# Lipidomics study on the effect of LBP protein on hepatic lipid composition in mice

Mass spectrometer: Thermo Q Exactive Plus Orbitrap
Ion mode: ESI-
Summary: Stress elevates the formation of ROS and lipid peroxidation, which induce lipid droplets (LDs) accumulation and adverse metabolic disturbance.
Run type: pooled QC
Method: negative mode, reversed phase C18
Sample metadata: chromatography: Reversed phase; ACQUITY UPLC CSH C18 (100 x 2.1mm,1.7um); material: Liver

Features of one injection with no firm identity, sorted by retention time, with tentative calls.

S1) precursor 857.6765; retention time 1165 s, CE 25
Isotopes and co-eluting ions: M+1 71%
strong (>30%): 797.6519 [C46H90N2O6P- loss of C2H4O2]
medium (5-30%): 94.9747 305.8117 468.9804 511.9504
Best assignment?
Probably SM 41:2;O2, C46H91N2O6P, as [M+CH3COO]-. Confidence 0.72.

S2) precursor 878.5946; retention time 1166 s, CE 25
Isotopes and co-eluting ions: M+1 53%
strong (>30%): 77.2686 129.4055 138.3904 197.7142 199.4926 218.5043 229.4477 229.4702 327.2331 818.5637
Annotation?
Ion formula probably C49H85NO10P-. Some main peaks are unassigned, so the spectrum may be mixed.

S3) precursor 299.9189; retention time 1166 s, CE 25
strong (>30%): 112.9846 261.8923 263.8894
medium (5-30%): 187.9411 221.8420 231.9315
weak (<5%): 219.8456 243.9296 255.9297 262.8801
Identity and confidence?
Reads as inorganic or metal-containing ion. Confidence 0.80. The spectrum may be mixed.

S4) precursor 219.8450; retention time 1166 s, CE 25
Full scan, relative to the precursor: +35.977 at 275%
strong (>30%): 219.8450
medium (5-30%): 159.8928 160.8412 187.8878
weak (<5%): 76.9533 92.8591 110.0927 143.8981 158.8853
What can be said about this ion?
Reads as inorganic or metal-containing ion. Confidence 0.80.

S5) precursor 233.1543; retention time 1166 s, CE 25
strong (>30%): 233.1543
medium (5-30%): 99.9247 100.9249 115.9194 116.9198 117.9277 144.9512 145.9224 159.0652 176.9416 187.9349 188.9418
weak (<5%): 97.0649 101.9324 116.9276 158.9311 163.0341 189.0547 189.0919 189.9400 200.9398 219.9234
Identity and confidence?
Reads as inorganic or metal-containing ion. Confidence 0.80. The spectrum may be mixed.

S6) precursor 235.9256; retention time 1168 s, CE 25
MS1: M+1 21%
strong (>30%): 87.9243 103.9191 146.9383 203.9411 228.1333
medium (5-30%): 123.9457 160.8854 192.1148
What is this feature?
Reads as inorganic or metal-containing ion. Confidence 0.80.

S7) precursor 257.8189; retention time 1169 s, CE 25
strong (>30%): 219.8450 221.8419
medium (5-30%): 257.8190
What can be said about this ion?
Reads as inorganic or metal-containing ion. This scan alone may not settle the call. Confidence 0.78.

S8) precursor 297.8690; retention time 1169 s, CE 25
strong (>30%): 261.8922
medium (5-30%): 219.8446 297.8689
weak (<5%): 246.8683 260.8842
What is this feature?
Reads as inorganic or metal-containing ion. Confidence 0.80.
